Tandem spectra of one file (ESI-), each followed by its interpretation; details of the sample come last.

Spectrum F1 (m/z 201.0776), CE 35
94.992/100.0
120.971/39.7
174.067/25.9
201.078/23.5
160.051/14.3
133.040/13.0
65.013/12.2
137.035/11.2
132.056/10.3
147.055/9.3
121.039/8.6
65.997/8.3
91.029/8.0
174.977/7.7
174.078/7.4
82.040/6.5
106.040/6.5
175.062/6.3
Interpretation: Tentative composition C9H13O5-. This ion alone may not settle the call. Some main peaks are unassigned, so the spectrum may be mixed. tR 23.2 min.

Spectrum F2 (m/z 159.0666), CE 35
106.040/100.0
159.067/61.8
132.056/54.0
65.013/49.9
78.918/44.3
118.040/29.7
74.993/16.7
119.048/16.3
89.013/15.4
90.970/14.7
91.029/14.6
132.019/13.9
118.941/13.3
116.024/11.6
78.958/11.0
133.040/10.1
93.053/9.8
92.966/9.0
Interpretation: Losses from the precursor: HCN to 132.056. No confident formula. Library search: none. tR 23.2 min.

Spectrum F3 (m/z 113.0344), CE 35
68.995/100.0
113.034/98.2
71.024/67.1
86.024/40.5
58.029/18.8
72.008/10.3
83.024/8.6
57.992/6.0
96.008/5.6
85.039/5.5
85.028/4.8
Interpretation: Losses from the precursor: HCN to 86.024, C2H2O to 71.024. No confident formula. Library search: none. tR 23.2 min.

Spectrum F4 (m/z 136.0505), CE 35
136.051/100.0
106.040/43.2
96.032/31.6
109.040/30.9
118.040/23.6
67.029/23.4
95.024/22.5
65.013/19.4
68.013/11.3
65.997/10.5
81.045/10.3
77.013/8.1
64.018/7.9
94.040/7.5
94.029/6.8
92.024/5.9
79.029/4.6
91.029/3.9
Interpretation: Losses from the precursor: H2O to 118.040, HCN to 109.040, CH2O to 106.040, C2H2O to 94.040. No confident formula. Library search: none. tR 23.2 min.

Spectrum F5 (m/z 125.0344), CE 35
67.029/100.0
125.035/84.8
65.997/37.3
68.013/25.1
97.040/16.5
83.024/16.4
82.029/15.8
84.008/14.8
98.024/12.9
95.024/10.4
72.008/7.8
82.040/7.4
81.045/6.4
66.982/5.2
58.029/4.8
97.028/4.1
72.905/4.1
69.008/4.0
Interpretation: Losses from the precursor: HCN to 98.024, CO to 97.040, C2H2O to 83.024, HNCO to 82.029. No confident formula. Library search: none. tR 23.2 min.

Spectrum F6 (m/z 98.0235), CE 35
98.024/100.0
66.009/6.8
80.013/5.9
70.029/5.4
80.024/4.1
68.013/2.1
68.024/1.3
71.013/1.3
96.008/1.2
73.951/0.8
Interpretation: Losses from the precursor: H2O to 80.013, HCN to 71.013, CO to 70.029, CH2O to 68.013. No confident formula. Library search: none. tR 23.2 min.

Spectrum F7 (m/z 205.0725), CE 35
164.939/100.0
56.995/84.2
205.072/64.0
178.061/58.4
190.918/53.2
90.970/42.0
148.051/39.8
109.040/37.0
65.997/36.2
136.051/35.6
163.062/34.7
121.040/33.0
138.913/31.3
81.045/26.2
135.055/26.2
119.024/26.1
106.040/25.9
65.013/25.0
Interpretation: Tentative composition C9H9N4O2-. The call may need more than this one scan. The spectrum may be mixed. tR 23.2 min.

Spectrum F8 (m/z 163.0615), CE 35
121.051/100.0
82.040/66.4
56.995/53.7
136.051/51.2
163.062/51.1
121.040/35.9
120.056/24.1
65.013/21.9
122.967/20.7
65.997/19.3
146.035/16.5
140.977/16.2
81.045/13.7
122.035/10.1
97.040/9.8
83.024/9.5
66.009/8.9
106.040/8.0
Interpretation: Losses from the precursor: NH3 to 146.035, HCN to 136.051, C2H2O to 121.051, HNCO to 120.056. Low-mass fragments fit 121.051 C4H9O4-. No confident formula. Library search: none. tR 23.2 min.

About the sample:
Mass spectrometer: Q Exactive
Latitude and longitude as deposited: 48.15 N, 123.01 W
Dose: 90 nM
Method: HILIC negative mode DDA
Setting: Puget Sound seawater, 8 m depth, summer
Time: 24 hours
Treatment: 13C7,15N-labelled homarine
Material: marine particulate matter on filter
Data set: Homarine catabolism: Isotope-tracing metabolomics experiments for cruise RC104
